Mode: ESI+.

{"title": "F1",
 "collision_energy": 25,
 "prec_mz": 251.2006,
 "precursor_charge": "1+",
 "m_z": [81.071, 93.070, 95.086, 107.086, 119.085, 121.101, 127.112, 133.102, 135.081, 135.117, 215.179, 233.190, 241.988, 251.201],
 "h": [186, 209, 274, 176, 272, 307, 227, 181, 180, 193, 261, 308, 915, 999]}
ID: Mass differences fit 2 H2O to 215.179. Assigned ions: 127.112 C8H15O+, 121.101 C9H13+, 119.085 C9H11+, 95.086 C7H11+. The ion is C16H27O2+. (p = 0.91). Eluted at 224 s.

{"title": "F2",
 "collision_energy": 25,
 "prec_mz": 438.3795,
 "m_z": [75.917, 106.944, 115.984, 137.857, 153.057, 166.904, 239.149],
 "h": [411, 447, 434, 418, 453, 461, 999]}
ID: The ion is C23H52NO6+. A better scan would help confirm this. Eluted at 224 s.

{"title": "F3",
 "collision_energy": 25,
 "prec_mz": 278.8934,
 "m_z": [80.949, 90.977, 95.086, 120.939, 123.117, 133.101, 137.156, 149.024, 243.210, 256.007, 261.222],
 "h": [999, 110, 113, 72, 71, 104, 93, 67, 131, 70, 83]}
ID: No confident match or formula. The spectrum may be mixed. Eluted at 224 s.

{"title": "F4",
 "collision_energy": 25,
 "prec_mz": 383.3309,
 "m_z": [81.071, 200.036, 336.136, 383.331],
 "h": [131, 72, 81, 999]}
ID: Best ion formula, uncertain: C27H43O+. Eluted at 226 s.

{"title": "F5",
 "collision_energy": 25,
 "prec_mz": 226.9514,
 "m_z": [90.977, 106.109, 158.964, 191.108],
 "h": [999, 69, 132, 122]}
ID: Probably not a sample metabolite as such: salt cluster ion, C3HO4F3Na3+. (p = 0.97). Eluted at 227 s.

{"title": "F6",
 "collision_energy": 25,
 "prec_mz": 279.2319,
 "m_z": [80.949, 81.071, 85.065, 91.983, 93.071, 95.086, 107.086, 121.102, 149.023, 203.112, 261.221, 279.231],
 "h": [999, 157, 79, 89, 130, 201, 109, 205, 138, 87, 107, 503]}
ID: Small ions: 121.102 C9H13+, 107.086 C8H11+, 95.086 C7H11+, 93.071 C7H9+, 81.071 C6H9+. Eluted at 227 s.

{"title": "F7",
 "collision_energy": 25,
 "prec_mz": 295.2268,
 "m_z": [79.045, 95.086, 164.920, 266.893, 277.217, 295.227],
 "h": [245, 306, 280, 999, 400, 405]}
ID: Mass differences fit H2O to 277.217. Assigned ions: 277.217 C18H29O2+, 95.086 C7H11+. Best ion formula, uncertain: C18H31O3+. Some main peaks are unassigned, so the spectrum may be mixed. The spectrum may be mixed. Eluted at 229 s.

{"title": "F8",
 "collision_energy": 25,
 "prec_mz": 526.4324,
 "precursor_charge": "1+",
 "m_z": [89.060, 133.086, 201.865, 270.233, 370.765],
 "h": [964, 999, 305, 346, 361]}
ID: Likely formula C27H56O8 ([M+NH4]+, ion C27H60NO8+). A better scan would help confirm this. (p = 0.92). Eluted at 229 s.
Candidates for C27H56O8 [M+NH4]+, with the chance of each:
- CCCCCCCCCCCCCOCCOCCOCCOCCOCCOCCOCCO (0.17)
- CCCCCCCCCCCC(C)OCCOCCOCCOCCOCCOCCOCCO (in silico) (0.09)
- none of these (0.74)

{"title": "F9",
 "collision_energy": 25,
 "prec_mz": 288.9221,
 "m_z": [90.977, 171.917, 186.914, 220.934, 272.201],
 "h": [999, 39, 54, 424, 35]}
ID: Likely inorganic or metal-containing ion. (p = 0.65). Eluted at 230 s.

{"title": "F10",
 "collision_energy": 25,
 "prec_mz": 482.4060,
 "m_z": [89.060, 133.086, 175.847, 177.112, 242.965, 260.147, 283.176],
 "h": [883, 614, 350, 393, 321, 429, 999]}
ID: [M+NH4]+ of C25H52O7; a weak lead is CCCCCCCCCCCCCOCCOCCOCCOCCOCCOCCO or something close to it. (p = 0.51). Eluted at 230 s.
Candidates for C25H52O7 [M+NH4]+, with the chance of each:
- CCCCCCCCCCCCCOCCOCCOCCOCCOCCOCCO (0.30)
- none of these (0.70)

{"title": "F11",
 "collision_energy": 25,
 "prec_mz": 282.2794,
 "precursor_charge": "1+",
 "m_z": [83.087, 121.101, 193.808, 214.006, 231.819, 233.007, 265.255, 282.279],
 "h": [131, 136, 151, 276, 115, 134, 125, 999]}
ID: Mass differences fit NH3 to 265.255. Assigned ions: 121.101 C9H13+, 83.087 C6H11+. Best ion formula, uncertain: C18H36NO+. Eluted at 230 s.

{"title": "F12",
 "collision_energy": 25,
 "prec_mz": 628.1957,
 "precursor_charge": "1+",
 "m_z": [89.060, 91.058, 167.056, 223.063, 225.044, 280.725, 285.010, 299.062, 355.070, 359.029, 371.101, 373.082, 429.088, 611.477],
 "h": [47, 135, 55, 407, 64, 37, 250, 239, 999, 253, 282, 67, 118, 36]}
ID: Likely siloxane background ion. (p = 0.95). Eluted at 231 s.

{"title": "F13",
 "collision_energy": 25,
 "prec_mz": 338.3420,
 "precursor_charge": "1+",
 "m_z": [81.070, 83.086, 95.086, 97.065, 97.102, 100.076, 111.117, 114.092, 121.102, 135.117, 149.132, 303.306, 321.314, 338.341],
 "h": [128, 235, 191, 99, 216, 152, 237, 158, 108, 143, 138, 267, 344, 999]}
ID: Mass differences fit H2O + NH3 to 303.306. Main product ions: 303.306 C22H39+, 111.117 C8H15+. Likely the lipid FA 22:1 amide (C22H43NO, [M+H]+). (p = 0.78). Eluted at 232 s.

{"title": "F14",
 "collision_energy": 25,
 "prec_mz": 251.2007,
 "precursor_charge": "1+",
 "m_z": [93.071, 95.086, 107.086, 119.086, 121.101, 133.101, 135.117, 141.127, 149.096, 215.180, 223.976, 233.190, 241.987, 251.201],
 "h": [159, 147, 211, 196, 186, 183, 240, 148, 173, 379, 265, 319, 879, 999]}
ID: Mass differences fit H2O to 233.190, 2 H2O to 215.180. Fragments: 233.190 C16H25O+, 215.180 C16H23+, 135.117 C10H15+, 107.086 C8H11+. The ion is C16H27O2+. (p = 0.91). Eluted at 232 s.

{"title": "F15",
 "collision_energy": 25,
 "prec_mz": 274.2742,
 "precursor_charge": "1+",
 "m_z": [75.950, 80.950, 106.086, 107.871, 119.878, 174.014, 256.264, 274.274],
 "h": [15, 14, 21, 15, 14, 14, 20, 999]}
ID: Mass differences fit H2O to 256.264. The ion is C16H36NO2+. Eluted at 233 s.

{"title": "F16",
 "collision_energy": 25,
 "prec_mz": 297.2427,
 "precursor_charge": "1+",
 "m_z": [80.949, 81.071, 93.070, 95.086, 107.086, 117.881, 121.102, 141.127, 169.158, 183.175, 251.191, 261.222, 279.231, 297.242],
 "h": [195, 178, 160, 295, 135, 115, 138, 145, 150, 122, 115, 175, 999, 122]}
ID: Mass differences fit 2 H2O to 261.222. Fragments: 261.222 C18H29O+, 141.127 C9H17O+, 121.102 C9H13+, 95.086 C7H11+, 93.070 C7H9+, 81.071 C6H9+. The ion is C18H33O3+. Eluted at 233 s.

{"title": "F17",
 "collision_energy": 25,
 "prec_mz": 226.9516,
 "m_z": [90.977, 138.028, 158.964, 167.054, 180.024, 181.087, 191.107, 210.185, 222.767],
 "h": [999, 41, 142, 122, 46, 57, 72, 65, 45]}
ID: Probably not a sample metabolite as such: salt cluster ion, C3HO4F3Na3+. (p = 0.97). Eluted at 235 s.

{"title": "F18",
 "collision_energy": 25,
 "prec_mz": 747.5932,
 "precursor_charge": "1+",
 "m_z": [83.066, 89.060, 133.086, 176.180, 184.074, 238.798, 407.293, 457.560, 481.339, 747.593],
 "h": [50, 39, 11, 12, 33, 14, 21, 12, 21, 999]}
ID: Small ions: 133.086 C6H13O3+, 89.060 C4H9O2+. Commonly read as 133.086 (polyethylene glycol unit), 89.060 (polyethylene glycol unit), though other structures fit. Eluted at 235 s.

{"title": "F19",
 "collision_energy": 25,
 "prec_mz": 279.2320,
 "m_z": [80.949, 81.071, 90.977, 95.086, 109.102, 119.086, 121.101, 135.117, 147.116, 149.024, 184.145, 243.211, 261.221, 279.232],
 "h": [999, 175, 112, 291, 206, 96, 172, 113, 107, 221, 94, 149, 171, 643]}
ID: The ion is C18H31O2+. A better scan would help confirm this. The spectrum may be mixed. Eluted at 235 s.

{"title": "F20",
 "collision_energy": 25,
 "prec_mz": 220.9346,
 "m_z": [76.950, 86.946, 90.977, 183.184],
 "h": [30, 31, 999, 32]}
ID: Likely inorganic or metal-containing ion. (p = 0.65). Eluted at 237 s.

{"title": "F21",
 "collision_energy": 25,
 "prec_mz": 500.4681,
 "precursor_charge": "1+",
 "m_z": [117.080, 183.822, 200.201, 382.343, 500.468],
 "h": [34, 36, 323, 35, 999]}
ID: Best ion formula, uncertain: C30H62NO4+. (p = 0.81). Eluted at 239 s.

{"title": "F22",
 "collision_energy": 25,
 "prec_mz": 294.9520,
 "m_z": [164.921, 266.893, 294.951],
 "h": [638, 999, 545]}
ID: Likely inorganic or metal-containing ion. A better scan would help confirm this. (p = 0.78) The spectrum may be mixed. Eluted at 239 s.

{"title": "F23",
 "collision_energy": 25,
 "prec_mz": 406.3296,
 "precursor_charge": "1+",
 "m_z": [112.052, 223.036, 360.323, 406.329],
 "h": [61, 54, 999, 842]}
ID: Best ion formula, uncertain: C23H45NNaO3+. A better scan would help confirm this. Eluted at 240 s.

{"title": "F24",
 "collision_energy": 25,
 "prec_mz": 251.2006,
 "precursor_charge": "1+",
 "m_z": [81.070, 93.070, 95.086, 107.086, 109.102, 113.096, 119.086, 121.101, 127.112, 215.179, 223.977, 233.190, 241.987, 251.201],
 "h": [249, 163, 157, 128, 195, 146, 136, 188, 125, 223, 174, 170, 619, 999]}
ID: Mass differences fit H2O to 233.190. The ion is C16H27O2+. (p = 0.91). Eluted at 240 s.

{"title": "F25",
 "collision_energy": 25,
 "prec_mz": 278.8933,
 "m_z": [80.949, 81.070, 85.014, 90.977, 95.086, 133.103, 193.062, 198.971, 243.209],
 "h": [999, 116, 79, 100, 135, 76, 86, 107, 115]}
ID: Likely inorganic or metal-containing ion. A better scan would help confirm this. (p = 0.78) The spectrum may be mixed. Eluted at 240 s.

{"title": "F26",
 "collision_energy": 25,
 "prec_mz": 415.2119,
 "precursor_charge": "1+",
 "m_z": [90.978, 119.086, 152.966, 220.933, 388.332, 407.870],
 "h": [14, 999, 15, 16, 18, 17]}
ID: Best ion formula, uncertain: C24H31O6+. (p = 0.65). Eluted at 242 s.
Candidates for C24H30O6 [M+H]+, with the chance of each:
- Dimethyldibenzylidene sorbitol, Cc1ccc(C2OC3COC(c4ccc(C)c(C)c4)OC3C(C(O)CO)O2)cc1C (0.21)
- CCc1ccc(C2OC3COC(c4ccc(CC)cc4)OC3C(C(O)CO)O2)cc1 (0.06)
- none of these (0.73)

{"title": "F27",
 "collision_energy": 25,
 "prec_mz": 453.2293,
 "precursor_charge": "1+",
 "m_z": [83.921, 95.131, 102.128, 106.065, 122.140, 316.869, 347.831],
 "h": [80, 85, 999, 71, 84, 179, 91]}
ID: Small ions: 106.065 C7H8N+, 102.128 C6H16N+. Tentative formulas, best first: C28H29N4O2+ (44% of fragment height). Eluted at 242 s.

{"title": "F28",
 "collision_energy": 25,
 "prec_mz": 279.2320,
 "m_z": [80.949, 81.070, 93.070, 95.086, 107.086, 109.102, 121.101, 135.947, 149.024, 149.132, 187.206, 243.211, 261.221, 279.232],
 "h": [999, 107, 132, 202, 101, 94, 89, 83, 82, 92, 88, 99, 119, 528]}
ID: Assigned ions: 95.086 C7H11+, 93.070 C7H9+, 81.070 C6H9+. The ion is C18H31O2+. The spectrum may be mixed. Eluted at 243 s.

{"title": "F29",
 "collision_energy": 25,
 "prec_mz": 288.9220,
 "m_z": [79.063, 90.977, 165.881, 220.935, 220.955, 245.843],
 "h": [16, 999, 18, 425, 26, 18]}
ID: Likely inorganic or metal-containing ion. (p = 0.65). Eluted at 245 s.

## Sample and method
Mass spectrometer: Thermo Q Exactive Orbitrap
Sample: method: positive ion mode; run type: pooled QC; chromatography: Reversed phase; ACQUITY UPLC CSH C18 (150 x 2.1mm,1.7um); sample source: Renal cancer cells (RCC4) Factor Value[Ion; material: Renal cancer cells (RCC4)
Study: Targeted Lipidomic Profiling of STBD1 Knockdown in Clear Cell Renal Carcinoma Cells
